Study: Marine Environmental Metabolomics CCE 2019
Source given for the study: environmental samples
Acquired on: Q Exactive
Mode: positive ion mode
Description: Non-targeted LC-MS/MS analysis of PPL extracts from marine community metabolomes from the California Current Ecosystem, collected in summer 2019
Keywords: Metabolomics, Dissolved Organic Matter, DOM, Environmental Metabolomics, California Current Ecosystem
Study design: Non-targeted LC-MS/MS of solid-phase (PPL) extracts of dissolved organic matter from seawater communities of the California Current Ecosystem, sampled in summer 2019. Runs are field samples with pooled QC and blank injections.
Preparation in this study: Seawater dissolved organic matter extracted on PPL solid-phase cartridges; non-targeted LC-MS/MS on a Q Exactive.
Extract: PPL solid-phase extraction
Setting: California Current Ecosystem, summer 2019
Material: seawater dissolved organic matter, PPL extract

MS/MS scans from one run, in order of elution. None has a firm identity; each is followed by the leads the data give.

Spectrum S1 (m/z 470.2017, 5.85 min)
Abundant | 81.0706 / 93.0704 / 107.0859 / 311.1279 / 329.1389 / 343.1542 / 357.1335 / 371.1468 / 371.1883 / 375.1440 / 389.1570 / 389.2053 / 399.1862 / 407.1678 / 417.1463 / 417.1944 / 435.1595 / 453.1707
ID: Peaks explained: 375.1440 C20H23O7+, 93.0704 C7H9+. Ion C22H32NO10+, likely [M+NH4]+ of C22H28O10; structure open.

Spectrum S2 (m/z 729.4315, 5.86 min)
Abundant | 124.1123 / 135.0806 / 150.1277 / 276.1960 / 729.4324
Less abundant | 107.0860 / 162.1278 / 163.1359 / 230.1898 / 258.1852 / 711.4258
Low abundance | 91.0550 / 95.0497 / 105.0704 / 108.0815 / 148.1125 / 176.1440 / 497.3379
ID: Peaks explained: 135.0806 C9H11O+, 124.1123 C8H14N+. Ion formula probably C40H61N2O10+.

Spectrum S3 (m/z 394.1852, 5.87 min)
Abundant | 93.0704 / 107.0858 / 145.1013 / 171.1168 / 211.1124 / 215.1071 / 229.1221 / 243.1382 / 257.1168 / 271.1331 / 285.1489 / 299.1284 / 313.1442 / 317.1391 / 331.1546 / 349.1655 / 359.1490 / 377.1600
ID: Losses from the precursor: NH3 to 377.1600, H2O + NH3 to 359.1490, CH3NO to 349.1655. Ion formula probably C20H28NO7+. This scan alone may not settle the call.

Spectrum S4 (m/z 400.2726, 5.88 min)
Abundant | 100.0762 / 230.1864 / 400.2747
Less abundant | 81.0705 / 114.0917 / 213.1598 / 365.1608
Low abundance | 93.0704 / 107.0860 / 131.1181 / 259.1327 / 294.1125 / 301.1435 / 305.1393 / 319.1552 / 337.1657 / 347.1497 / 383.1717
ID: Fragments with one fitting formula: 114.0917 C6H12NO+, 100.0762 C5H10NO+, 81.0705 C6H9+. Ranked ion formulas (unconfirmed): C21H39ClN3O2+ (63% of fragment height).

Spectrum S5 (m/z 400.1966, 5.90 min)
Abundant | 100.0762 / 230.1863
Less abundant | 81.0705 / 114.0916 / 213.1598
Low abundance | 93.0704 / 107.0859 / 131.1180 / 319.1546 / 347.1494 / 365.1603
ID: Ion formula probably C19H30NO8+.

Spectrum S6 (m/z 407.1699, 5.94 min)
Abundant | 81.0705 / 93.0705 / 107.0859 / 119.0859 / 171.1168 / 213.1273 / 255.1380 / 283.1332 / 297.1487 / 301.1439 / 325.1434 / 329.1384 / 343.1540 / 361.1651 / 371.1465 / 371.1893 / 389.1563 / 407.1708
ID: Losses from the precursor: CH2O2 to 361.1651, CH2O2 + H2O to 343.1540. Assigned ions: 361.1651 C20H25O6+, 329.1384 C19H21O5+, 297.1487 C19H21O3+. Ion C21H27O8+, likely [M+H]+ of C21H26O8; structure open.

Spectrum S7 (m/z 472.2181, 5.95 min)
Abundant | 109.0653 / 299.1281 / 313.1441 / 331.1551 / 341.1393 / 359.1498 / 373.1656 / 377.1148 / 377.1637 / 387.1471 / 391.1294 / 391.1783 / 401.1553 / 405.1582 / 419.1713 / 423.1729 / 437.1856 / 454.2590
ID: Peaks explained: 419.1713 C22H27O8+, 373.1656 C21H25O6+. Ion C22H34NO10+, likely [M+NH4]+ of C22H30O10; structure open.

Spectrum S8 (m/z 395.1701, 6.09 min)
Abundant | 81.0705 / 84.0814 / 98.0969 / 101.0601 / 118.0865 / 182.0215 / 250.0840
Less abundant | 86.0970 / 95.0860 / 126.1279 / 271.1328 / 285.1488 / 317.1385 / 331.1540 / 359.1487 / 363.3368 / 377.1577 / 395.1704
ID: Losses from the precursor: CH2O2 + H2O to 331.1540. Fragments with one fitting formula: 118.0865 C5H12NO2+, 101.0601 C5H9O2+, 84.0814 C5H10N+. Commonly read as 84.0814 (lysine or pipecolate immonium), though other structures fit.

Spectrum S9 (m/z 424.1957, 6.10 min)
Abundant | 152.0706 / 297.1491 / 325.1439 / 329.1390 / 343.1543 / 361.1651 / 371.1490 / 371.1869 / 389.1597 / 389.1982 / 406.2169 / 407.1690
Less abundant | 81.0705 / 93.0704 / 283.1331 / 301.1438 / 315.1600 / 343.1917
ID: Losses from the precursor: H2O + NH3 to 389.1597. Fragment formulas: 389.1597 C21H25O7+, 371.1490 C21H23O6+, 343.1543 C20H23O5+. The ion is C21H30NO8+.

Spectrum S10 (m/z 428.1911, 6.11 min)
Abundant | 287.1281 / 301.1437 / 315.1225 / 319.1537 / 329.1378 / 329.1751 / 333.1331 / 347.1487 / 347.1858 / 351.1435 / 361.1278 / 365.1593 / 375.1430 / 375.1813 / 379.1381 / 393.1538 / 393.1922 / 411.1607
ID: Main product ions: 301.1437 C18H21O4+, 287.1281 C17H19O4+. Ion C20H30NO9+, likely [M+NH4]+ of C20H26O9; structure open.

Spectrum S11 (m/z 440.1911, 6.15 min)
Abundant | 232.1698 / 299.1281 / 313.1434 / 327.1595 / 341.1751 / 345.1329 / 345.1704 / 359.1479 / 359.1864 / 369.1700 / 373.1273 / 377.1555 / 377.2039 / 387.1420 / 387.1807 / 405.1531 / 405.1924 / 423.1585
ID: The ion is C21H30NO9+. This scan alone may not settle the call.

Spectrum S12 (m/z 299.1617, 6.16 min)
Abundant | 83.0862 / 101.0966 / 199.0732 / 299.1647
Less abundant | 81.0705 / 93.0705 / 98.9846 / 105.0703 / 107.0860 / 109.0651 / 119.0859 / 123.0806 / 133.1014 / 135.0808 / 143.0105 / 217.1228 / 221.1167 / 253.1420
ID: Peaks explained: 199.0732 C6H16O5P+, 101.0966 C6H13O+, 98.9846 H4O4P+, 83.0862 C6H11+. Likely Bis(2-butoxyethyl) hydrogen phosphate, CCCCOCCOP(=O)(O)OCCOCCCC or a close isomer (C12H27O6P, [M+H]+).
Candidates for C12H27O6P [M+H]+, with the chance of each: Bis(2-butoxyethyl) hydrogen phosphate, CCCCOCCOP(=O)(O)OCCOCCCC 0.27; not listed 0.73

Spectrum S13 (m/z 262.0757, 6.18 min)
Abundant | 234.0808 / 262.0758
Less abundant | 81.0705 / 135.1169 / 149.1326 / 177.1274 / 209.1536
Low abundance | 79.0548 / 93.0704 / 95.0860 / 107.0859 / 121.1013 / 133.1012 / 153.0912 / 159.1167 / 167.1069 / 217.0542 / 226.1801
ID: Losses from the precursor: CO to 234.0808. Fragments with one fitting formula: 107.0859 C8H11+, 93.0704 C7H9+, 81.0705 C6H9+.

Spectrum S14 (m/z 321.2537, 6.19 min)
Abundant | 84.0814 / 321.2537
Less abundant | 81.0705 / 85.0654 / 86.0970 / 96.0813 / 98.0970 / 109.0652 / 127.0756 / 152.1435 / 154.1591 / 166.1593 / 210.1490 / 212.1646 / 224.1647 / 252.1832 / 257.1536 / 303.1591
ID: Ranked ion formulas (unconfirmed): C19H33N2O2+ (86% of fragment height). If C19H33N2O2+: main product ions: 224.1647 C13H22NO2+, 98.0970 C6H12N+, 84.0814 C5H10N+.

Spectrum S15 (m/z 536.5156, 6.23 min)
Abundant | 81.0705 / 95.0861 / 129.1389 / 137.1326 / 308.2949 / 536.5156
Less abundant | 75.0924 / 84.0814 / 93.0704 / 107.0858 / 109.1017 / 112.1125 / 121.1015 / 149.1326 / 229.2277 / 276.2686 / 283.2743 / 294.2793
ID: Fragments with one fitting formula: 137.1326 C10H17+, 95.0861 C7H11+, 81.0705 C6H9+. Ranked ion formulas (unconfirmed): C33H66N3O2+ (88% of fragment height).

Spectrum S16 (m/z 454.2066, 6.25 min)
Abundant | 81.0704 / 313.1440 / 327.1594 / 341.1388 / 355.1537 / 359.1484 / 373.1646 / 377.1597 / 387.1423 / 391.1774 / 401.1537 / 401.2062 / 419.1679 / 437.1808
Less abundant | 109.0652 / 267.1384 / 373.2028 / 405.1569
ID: Losses from the precursor: NH3 to 437.1808. Assigned ions: 437.1808 C22H29O9+, 391.1774 C21H27O7+, 377.1597 C20H25O7+, 373.1646 C21H25O6+, 341.1388 C20H21O5+, 313.1440 C19H21O4+. The ion is C22H32NO9+.

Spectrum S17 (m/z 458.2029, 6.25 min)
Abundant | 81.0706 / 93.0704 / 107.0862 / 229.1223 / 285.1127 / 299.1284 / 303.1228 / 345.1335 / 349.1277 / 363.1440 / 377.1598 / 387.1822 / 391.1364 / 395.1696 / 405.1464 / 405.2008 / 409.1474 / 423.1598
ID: Fragments: 377.1598 C20H25O7+, 363.1440 C19H23O7+, 345.1335 C19H21O6+, 299.1284 C18H19O4+, 93.0704 C7H9+, 81.0706 C6H9+. The ion is C21H32NO10+.

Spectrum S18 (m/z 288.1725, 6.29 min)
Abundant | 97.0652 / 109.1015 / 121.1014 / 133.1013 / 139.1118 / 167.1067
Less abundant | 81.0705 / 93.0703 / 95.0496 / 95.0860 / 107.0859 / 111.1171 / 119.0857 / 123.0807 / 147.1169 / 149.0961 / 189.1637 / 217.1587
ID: Fragments with one fitting formula: 121.1014 C9H13+, 109.1015 C8H13+, 97.0652 C6H9O+. Ranked ion formulas (unconfirmed): C14H27NO3P+ (83% of fragment height).

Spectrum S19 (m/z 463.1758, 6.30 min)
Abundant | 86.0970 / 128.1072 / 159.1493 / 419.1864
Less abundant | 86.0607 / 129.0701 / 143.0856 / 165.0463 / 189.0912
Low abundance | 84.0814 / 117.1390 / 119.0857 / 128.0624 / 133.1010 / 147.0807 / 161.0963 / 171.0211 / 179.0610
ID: Losses from the precursor: CO2 to 419.1864. Ion formula probably C21H33Cl2N2O5+.

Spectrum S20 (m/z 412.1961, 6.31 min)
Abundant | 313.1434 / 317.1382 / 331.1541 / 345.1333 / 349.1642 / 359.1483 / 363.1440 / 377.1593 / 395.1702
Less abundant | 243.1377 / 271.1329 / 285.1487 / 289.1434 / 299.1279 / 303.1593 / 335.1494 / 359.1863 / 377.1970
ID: Losses from the precursor: NH3 to 395.1702, H2O + NH3 to 377.1593. Main product ions: 395.1702 C20H27O8+, 363.1440 C19H23O7+, 331.1541 C19H23O5+. Ion C20H30NO8+, likely [M+NH4]+ of C20H26O8; structure open.

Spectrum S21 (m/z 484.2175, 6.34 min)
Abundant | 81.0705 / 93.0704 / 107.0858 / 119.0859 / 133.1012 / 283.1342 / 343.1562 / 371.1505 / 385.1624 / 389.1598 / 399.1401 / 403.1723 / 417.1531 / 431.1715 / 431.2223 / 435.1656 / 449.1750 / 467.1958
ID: Main product ions: 431.1715 C23H27O8+, 93.0704 C7H9+, 81.0705 C6H9+. Ion C23H34NO10+, likely [M+NH4]+ of C23H30O10; structure open.

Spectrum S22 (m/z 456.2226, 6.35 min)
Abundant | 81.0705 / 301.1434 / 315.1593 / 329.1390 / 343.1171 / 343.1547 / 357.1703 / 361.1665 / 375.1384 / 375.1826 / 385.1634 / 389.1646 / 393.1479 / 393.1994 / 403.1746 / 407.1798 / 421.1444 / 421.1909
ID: Main product ions: 361.1665 C20H25O6+, 357.1703 C21H25O5+, 343.1547 C20H23O5+. The ion is C22H34NO9+.

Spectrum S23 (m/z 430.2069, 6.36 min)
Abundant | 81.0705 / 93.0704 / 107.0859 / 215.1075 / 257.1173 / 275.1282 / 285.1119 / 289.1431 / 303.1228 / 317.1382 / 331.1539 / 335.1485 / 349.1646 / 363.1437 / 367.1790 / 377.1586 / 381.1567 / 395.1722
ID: Losses from the precursor: H2O + NH3 to 395.1722. Assigned ions: 395.1722 C20H27O8+, 381.1567 C19H25O8+, 215.1075 C14H15O2+. Ion C20H32NO9+, likely [M+NH4]+ of C20H28O9; structure open.

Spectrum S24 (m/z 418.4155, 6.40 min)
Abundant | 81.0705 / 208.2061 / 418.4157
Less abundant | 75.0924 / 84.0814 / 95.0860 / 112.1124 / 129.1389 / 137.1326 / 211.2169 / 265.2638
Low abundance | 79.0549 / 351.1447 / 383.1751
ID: Peaks explained: 211.2169 C13H27N2+, 208.2061 C14H26N+, 112.1124 C7H14N+, 81.0705 C6H9+. Ion C27H52N3+, likely [M+H]+ of C27H51N3; structure open.

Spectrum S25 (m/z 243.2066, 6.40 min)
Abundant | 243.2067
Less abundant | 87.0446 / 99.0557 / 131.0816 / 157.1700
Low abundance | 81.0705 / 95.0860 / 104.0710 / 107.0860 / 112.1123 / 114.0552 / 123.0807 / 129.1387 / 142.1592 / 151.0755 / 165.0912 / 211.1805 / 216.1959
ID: Losses from the precursor: HCN to 216.1959, CH4O to 211.1805. Assigned ions: 131.0816 C5H11N2O2+, 87.0446 C4H7O2+. Ion C13H27N2O2+, likely [M+H]+ of C13H26N2O2; structure open.
